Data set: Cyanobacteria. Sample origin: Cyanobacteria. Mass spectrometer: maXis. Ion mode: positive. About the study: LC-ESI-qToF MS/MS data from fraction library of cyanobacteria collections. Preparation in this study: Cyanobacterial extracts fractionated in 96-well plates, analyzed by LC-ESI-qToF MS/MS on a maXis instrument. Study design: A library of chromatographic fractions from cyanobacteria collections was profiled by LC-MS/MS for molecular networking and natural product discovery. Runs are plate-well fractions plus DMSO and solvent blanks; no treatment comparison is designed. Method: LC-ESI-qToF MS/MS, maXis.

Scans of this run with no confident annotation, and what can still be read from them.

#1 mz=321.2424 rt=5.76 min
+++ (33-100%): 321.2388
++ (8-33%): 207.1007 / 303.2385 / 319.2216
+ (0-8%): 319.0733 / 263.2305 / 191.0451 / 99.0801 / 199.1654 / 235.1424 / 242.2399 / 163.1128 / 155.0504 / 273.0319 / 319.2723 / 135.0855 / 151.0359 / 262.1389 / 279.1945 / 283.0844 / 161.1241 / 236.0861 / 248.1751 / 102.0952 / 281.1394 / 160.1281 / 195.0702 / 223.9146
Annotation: Best ion formula, uncertain: C20H33O3+.

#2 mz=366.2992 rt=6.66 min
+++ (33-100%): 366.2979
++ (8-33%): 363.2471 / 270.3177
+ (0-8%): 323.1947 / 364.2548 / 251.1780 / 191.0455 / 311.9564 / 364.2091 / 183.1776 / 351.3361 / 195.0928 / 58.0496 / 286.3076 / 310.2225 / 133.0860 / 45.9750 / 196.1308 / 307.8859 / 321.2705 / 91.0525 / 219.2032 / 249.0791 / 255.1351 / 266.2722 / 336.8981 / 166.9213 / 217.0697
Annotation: Best ion formula, uncertain: C20H41NNaO3+. This ion alone may not settle the call.

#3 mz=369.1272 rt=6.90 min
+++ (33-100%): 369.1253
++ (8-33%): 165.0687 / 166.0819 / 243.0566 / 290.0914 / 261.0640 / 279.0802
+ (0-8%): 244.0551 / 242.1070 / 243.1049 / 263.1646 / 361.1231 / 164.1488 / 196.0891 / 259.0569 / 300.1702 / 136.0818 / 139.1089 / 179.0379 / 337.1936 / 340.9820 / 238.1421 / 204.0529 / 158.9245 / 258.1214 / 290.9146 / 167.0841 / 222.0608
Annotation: Best ion formula, uncertain: C21H22O4P+. A better scan would help confirm this.

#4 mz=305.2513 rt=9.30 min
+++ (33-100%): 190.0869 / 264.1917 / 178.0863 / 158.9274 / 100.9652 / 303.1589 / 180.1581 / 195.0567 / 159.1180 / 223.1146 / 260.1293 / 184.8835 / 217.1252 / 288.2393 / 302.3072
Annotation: Best ion formula, uncertain: C20H33O2+. A better scan would help confirm this.

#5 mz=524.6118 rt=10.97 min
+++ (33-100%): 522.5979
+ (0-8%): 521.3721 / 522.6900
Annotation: Reads as inorganic or metal-containing ion.

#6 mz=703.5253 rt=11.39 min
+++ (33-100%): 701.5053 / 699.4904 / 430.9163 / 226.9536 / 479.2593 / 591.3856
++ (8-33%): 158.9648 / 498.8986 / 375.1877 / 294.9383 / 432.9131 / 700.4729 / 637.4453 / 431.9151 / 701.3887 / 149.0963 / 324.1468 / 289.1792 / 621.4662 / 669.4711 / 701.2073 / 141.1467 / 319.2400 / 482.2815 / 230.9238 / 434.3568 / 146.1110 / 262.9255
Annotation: Best ion formula, uncertain: C39H76O8P+. A better scan would help confirm this. Some main peaks are unassigned, so the spectrum may be mixed.
